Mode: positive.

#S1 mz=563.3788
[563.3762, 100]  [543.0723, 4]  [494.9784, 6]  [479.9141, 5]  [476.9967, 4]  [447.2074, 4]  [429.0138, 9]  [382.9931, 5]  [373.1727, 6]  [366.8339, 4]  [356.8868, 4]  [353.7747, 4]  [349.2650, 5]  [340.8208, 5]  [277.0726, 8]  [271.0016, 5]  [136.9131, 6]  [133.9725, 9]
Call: Tentative composition C27H56NaO10+. Another ion of the same compound would help confirm this. Observed at 4.7 min.

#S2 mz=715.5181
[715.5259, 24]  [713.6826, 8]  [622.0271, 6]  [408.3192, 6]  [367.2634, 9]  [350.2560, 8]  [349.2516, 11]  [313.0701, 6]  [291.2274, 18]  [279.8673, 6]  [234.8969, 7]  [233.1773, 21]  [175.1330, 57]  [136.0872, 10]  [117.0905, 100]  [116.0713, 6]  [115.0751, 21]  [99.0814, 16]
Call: [M+H]+ of C36H74O13, probably PPG (12), CC(O)COC(C)COC(C)COC(C)COC(C)COC(C)COC(C)COC(C)COC(C)COC(C)COC(C)COC(C)CO. Observed at 5.6 min.
Chance of each structure for C36H74O13 [M+H]+: PPG (12), CC(O)COC(C)COC(C)COC(C)COC(C)COC(C)COC(C)COC(C)COC(C)COC(C)COC(C)COC(C)CO (0.79); none of these (0.21)

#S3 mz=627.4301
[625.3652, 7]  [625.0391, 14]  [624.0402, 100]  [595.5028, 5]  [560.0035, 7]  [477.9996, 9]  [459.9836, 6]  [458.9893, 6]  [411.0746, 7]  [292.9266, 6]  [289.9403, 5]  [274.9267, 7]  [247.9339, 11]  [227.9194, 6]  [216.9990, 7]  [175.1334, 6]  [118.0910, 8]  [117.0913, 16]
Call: By mass alone: 117.0913 C6H13O2+. Observed at 5.6 min.

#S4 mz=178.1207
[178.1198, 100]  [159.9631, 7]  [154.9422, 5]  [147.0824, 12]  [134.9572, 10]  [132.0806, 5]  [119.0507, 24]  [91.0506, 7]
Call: Tentative composition C9H17NNaO+. This scan alone may not settle the call. Observed at 5.1 min.

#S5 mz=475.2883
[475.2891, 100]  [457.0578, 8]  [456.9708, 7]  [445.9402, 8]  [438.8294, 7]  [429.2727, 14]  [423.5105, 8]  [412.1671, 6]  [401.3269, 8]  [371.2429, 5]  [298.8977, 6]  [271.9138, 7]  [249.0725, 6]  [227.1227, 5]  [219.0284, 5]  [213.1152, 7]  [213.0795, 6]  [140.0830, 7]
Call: Tentative composition C28H43O4S+. This scan alone may not settle the call. Observed at 4.7 min.

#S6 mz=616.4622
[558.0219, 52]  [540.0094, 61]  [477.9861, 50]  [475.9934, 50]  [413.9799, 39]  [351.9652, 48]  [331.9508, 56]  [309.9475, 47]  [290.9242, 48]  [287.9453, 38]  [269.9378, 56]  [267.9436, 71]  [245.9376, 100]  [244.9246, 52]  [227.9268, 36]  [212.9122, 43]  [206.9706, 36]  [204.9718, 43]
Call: Tentative composition C30H66NO11+. This scan alone may not settle the call. Some main peaks are unassigned, so the spectrum may be mixed. Observed at 5.0 min.

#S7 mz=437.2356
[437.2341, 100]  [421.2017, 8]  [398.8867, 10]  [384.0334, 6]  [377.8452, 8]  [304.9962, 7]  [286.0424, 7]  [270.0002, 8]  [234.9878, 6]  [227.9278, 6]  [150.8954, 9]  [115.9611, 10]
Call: Composition C18H38NaO10+; not identified further. Another ion of the same compound would help confirm this. Observed at 2.6 min.

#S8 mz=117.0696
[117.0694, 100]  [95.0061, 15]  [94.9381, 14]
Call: Composition C9H9+; not identified further. This scan alone may not settle the call. Observed at 3.6 min.

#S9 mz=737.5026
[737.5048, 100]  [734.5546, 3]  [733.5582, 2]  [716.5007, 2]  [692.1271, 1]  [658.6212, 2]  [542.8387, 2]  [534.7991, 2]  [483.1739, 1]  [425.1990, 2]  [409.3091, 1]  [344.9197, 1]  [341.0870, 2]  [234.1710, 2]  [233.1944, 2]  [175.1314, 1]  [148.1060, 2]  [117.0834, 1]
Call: Tentative composition C36H74NaO13+. Another ion of the same compound would help confirm this. Observed at 5.5 min.

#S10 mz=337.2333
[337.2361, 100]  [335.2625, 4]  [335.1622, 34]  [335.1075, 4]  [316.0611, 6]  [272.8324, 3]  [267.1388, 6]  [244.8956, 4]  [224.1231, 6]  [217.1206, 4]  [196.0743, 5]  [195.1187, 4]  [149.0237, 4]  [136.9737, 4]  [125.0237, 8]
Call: Tentative composition C18H34NaO4+. Another ion of the same compound would help confirm this. Observed at 5.5 min.

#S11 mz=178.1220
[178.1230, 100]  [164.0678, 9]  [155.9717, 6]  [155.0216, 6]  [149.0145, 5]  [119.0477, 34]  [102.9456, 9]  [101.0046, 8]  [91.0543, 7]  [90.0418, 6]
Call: Composition C11H16NO+; not identified further. Observed at 4.6 min.

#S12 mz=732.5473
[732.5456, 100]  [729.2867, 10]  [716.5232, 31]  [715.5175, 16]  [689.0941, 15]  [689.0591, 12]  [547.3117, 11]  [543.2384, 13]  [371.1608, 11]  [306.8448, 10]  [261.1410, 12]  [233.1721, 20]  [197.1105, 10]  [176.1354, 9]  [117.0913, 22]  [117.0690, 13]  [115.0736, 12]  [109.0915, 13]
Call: Tentative composition C36H78NO13+. This scan alone may not settle the call. Observed at 5.5 min.

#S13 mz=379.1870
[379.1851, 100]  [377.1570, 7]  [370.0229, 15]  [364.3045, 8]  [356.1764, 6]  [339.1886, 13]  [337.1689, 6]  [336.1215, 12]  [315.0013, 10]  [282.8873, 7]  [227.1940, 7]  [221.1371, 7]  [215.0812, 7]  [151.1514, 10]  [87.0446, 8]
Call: Tentative composition C22H28NaO4+. This scan alone may not settle the call. Observed at 5.7 min.

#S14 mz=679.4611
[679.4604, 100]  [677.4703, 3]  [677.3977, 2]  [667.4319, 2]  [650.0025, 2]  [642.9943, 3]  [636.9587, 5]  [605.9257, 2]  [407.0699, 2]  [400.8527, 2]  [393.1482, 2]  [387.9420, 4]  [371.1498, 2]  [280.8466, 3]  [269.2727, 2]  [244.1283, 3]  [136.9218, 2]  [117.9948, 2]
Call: Tentative composition C33H68NaO12+. Another ion of the same compound would help confirm this. Observed at 5.3 min.

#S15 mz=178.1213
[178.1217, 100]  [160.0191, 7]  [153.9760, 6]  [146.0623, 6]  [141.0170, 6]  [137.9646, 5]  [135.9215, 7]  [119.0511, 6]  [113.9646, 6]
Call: Tentative composition C11H16NO+. This scan alone may not settle the call. Observed at 2.8 min.

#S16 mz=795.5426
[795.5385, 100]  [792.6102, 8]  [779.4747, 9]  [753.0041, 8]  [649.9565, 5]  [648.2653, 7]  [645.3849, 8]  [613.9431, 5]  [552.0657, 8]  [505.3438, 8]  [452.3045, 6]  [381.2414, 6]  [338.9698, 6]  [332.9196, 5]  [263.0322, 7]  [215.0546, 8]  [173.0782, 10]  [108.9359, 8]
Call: Tentative composition C39H80NaO14+. Another ion of the same compound would help confirm this. Observed at 5.8 min.

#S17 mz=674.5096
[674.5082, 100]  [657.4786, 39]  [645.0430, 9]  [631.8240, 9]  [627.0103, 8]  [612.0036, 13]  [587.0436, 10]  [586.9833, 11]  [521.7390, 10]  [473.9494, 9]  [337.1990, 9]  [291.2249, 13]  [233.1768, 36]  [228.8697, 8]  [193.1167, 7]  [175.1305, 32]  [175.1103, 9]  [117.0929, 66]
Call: Tentative composition C33H72NO12+. This scan alone may not settle the call. Observed at 5.3 min.

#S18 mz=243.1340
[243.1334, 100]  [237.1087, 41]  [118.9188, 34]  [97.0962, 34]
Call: Tentative composition C14H20NaO2+. This scan alone may not settle the call. Observed at 5.7 min.

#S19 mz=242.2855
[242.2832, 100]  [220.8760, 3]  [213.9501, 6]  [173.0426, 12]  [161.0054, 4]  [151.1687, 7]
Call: Tentative composition C16H36N+. This scan alone may not settle the call. Observed at 5.5 min.

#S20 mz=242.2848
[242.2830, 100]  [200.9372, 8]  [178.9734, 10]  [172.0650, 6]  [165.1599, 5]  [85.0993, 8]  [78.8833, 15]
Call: Tentative composition C16H36N+. Observed at 4.9 min.

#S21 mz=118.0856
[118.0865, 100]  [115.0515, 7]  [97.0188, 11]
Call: Tentative composition C5H12NO2+. Observed at 2.9 min.

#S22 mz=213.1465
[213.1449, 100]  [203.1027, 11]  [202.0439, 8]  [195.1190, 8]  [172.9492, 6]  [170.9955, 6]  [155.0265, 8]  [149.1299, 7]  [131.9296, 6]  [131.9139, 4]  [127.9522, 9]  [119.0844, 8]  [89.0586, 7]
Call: Tentative composition C10H22NaO3+. Another ion of the same compound would help confirm this. Observed at 3.9 min.

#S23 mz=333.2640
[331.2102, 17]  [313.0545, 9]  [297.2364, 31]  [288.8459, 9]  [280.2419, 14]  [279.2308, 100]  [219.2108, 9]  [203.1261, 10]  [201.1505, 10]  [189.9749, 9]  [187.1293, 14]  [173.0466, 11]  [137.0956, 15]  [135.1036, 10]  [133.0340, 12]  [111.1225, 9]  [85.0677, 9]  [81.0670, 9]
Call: Peaks explained: 279.2308 C18H31O2+, 137.0956 C9H13O+. Likely formula C18H36O5 ([M+H]+, ion C18H37O5+). Observed at 4.8 min.
Chance of each structure for C18H36O5 [M+H]+: Isophloionolic acid, O=C(O)CCCCCCCC(O)C(O)CCCCCCCCO (0.14); 18,18,18-trihydroxyoctadecanoic acid, O=C(O)CCCCCCCCCCCCCCCCC(O)(O)O (0.04); 9,10,12-trihydroxyoctadecanoic acid, CCCCCCC(O)CC(O)C(O)CCCCCCCC(=O)O (0.04); 9,10,13-trihydroxystearic acid, CCCCCC(O)CCC(O)C(O)CCCCCCCC(=O)O (0.04); 10,13,16-trihydroxyoctadecanoic acid, CCC(O)CCC(O)CCC(O)CCCCCCCCC(=O)O (0.03); none of these (0.71)

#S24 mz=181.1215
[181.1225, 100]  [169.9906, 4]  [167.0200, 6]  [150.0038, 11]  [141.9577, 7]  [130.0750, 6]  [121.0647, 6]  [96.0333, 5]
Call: Tentative composition C11H17O2+. This scan alone may not settle the call. Observed at 4.2 min.

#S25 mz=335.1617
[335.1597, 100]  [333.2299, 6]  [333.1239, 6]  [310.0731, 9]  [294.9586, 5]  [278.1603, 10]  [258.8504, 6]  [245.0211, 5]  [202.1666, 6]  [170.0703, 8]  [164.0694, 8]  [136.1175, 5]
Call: Tentative composition C20H24NaO3+. Another ion of the same compound would help confirm this. Observed at 5.3 min.

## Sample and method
MS platform: maXis
Study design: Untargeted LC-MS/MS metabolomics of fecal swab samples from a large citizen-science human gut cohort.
Run type: blank
Project: AmericanGut3K dataset
